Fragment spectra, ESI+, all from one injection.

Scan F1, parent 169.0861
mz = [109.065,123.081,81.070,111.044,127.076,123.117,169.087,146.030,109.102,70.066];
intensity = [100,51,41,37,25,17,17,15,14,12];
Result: Precursor loses C2H2O to 127.076, CH2O2 to 123.081, C2H4O2 to 109.065. Small ions: 127.076 C7H11O2+, 123.081 C8H11O+, 111.044 C6H7O2+, 109.102 C8H13+, 109.065 C7H9O+, 81.070 C6H9+. RT = 239 s

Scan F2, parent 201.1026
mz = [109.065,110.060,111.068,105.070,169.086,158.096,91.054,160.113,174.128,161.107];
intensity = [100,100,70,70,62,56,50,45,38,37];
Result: C12H13N2O+; most likely C12H12N2O as [M+H]+. No structure assigned. RT = 222 s

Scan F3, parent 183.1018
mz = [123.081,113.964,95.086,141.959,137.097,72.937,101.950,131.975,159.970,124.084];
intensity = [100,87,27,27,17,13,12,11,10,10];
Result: Fragment formulas: 137.097 C9H13O+, 123.081 C8H11O+, 95.086 C7H11+. C10H15O3+; most likely C10H14O3 as [M+H]+. No structure assigned. Much of the strong signal is not assigned to this ion. RT = 220 s

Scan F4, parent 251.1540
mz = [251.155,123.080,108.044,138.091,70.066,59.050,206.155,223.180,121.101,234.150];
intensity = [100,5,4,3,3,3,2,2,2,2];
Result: Tentative composition C17H19N2+. A better scan would help confirm this. RT = 221 s

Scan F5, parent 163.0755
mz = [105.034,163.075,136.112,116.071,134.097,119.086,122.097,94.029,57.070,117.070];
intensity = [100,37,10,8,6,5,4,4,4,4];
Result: Main product ions: 119.086 C9H11+, 105.034 C7H5O+. C10H11O2+; most likely C10H10O2 as [M+H]+. No structure assigned. RT = 230 s.
Chance of each structure for C10H10O2 [M+H]+: 3-methyl-2,4-benzodioxepine, CC1OC=c2ccccc2=CO1 0.22; Benzoylacetone, CC(=O)CC(=O)c1ccccc1 0.21; 1-(7-methoxycyclohepta-1,3,4,6-tetraen-1-yl)ethanone, COC1=CC=C=CC=C1C(C)=O 0.12; Allyl benzoate, C=CCOC(=O)c1ccccc1 0.08; not listed 0.37

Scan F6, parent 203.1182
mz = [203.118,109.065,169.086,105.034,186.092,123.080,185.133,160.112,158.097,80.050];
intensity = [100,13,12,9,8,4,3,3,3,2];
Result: Fragment formulas: 186.092 C12H12NO+, 109.065 C7H9O+, 105.034 C7H5O+. Tentative composition C12H15N2O+. RT = 216 s.
Chance of each structure for C12H14N2O [M+H]+: N-(4-cyanobutyl)benzamide, N#CCCCCNC(=O)c1ccccc1 0.14; not listed 0.86

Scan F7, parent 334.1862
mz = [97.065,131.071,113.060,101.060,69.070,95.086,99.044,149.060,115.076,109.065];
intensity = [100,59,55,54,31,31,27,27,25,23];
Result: Fragment formulas: 131.071 C6H11O3+, 97.065 C6H9O+. C15H28NO7+; most likely C15H24O7 as [M+NH4]+. No structure assigned. RT = 228 s.
Chance of each structure for C15H24O7 [M+NH4]+: CC1(C)OCC(C2OC(C)(C)OC2C2OC(C)(C)OC2=O)O1 0.11; not listed 0.89

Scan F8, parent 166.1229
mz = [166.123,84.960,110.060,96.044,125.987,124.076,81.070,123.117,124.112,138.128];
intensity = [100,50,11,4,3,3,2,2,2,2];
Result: Tentative composition C10H16NO+. RT = 212 s

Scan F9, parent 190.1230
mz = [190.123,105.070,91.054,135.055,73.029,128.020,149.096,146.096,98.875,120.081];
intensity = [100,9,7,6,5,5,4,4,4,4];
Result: Assigned ions: 149.096 C10H13O+, 146.096 C10H12N+, 105.070 C8H9+, 91.054 C7H7+. Tentative composition C12H16NO+. RT = 218 s

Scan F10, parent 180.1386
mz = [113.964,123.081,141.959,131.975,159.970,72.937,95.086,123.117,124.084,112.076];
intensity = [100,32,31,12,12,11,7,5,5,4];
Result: Main product ions: 123.117 C9H15+, 123.081 C8H11O+, 95.086 C7H11+. Tentative composition C11H18NO+. Much of the strong signal is not assigned to this ion. RT = 236 s

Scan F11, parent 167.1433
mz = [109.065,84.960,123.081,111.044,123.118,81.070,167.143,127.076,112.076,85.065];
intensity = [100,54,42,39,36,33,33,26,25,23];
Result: C11H19O+; most likely C11H18O as [M+H]+. No structure assigned. RT = 237 s.
Chance of each structure for C11H18O [M+H]+: 2,6,6-Trimethyl-1-cyclohexene-1-acetaldehyde, CC1=C(CC=O)C(C)(C)CCC1 0.47; 3-methyl-6-prop-1-en-2-ylcycloheptan-1-one, C=C(C)C1CCC(C)CC(=O)C1 0.05; 1,6,7,7-tetramethylbicyclo[2.2.1]heptan-2-one, CC1CC2CC(=O)C1(C)C2(C)C 0.04; CC(C)=CC1C(CC=O)C1(C)C 0.04; 1,4,7,7-tetramethylbicyclo[2.2.1]heptan-2-one, CC12CCC(C)(C(=O)C1)C2(C)C 0.03; not listed 0.37

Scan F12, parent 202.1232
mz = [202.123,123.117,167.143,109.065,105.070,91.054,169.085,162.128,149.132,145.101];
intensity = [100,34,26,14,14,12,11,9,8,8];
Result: Peaks explained: 109.065 C7H9O+, 105.070 C8H9+, 91.054 C7H7+. Tentative composition C13H16NO+. RT = 234 s

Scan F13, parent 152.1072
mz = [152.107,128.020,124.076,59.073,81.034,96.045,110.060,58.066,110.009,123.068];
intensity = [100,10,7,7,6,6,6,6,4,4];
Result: The ion is C9H14NO+. RT = 212 s

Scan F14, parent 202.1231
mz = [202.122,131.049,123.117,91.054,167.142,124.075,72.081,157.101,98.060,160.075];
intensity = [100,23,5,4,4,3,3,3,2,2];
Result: Tentatively 1-Cinnamoylpyrrolidine, O=C(C=Cc1ccccc1)N1CCCC1 or a related isomer (C13H15NO, [M+H]+). RT = 238 s.
Chance of each structure for C13H15NO [M+H]+: 1-Cinnamoylpyrrolidine, O=C(C=Cc1ccccc1)N1CCCC1 0.24; not listed 0.76

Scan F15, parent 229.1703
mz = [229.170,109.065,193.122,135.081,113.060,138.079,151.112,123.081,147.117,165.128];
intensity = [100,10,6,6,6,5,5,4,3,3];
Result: Small ions: 147.117 C11H15+. RT = 208 s

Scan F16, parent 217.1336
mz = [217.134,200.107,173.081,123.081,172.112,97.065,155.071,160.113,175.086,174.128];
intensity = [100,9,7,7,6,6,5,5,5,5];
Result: C13H17N2O+; most likely C13H16N2O as [M+H]+. No structure assigned. RT = 234 s

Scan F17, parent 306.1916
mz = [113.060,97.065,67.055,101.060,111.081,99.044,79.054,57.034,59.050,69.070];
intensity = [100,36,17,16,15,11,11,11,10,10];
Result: C14H28NO6+; most likely C14H24O6 as [M+NH4]+. No structure assigned. RT = 212 s

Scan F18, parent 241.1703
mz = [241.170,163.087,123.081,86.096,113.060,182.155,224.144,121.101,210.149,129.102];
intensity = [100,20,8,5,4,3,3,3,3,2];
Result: The ion is C16H21N2+. A better scan would help confirm this. RT = 216 s

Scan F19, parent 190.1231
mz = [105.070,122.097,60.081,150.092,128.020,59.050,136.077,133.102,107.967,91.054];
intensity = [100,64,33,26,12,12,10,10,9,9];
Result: C12H16NO+; most likely C12H15NO as [M+H]+. No structure assigned. RT = 223 s

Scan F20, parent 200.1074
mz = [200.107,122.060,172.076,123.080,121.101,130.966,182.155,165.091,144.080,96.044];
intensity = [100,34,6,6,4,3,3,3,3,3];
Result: Tentative composition C13H14NO+. RT = 223 s

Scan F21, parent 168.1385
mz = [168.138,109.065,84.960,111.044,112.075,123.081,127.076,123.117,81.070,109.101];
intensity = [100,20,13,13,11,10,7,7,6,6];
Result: Assigned ions: 123.081 C8H11O+, 112.075 C6H10NO+, 109.065 C7H9O+. C10H18NO+; most likely C10H17NO as [M+H]+. No structure assigned. RT = 231 s

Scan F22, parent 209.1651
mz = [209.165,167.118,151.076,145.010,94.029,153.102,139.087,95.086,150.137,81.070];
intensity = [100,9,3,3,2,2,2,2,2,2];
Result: C12H21N2O+; most likely C12H20N2O as [M+H]+. No structure assigned. RT = 238 s

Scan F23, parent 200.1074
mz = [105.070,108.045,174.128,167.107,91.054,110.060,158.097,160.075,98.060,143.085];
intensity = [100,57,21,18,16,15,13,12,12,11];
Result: Assigned ions: 108.045 C6H6NO+, 105.070 C8H9+, 91.054 C7H7+. Tentative composition C13H14NO+. RT = 223 s

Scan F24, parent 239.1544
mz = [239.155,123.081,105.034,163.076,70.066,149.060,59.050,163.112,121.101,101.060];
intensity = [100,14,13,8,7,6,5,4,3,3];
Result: Small ions: 121.101 C9H13+, 70.066 C4H8N+, 59.050 C3H7O+. RT = 210 s

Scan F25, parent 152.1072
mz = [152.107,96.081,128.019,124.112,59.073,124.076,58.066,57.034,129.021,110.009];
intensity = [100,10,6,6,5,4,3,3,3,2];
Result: Tentative composition C9H14NO+. RT = 233 s

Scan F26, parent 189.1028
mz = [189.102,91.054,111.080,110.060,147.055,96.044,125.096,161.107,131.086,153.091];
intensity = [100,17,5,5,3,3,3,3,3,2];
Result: Tentative composition C11H13N2O+. A better scan would help confirm this. RT = 208 s

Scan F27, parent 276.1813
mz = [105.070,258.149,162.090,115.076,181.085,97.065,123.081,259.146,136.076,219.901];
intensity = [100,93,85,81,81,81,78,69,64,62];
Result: The ion is C13H26NO5+. A better scan would help confirm this. RT = 228 s

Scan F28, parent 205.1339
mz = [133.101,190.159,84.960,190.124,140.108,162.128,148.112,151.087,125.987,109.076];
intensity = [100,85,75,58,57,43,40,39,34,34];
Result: Tentative composition C12H17N2O+. A better scan would help confirm this. RT = 209 s

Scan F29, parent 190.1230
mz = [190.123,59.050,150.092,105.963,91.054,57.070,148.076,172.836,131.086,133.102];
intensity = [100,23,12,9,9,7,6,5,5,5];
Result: The ion is C12H16NO+. RT = 229 s.
Chance of each structure for C12H17NO2 [M+H-H2O]+: Ciclopirox, Cc1cc(C2CCCCC2)n(O)c(=O)c1 0.24; not listed 0.76

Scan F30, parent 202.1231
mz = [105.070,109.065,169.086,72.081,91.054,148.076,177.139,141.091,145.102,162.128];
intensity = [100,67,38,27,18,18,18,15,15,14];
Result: Peaks explained: 109.065 C7H9O+, 105.070 C8H9+. Tentative composition C13H16NO+. RT = 238 s

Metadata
Sample origin: Homo sapiens
Mass spectrometer: Q Exactive
Method: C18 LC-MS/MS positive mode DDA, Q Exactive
Material: tooth crown (enamel and dentin)
Treatment: hydrogen peroxide bleaching
Title: phase 3 300 human teeth samples
